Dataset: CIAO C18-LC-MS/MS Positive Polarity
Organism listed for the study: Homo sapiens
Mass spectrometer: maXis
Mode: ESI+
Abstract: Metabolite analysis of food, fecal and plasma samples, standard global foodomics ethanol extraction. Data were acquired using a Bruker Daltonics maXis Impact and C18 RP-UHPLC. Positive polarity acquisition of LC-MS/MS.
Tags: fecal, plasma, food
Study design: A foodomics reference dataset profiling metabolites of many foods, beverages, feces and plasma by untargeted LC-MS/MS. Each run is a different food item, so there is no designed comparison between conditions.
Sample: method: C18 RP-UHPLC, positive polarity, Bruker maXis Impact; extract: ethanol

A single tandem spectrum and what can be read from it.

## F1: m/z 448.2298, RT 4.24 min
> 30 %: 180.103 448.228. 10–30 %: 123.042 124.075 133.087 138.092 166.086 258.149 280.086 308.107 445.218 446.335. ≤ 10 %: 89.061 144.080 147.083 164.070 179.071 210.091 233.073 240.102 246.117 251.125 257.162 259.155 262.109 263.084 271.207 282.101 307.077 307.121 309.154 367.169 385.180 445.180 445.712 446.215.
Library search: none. Formula: undetermined. Low-mass fragments fit 144.080 C10H10N+, 138.092 C8H12NO+.
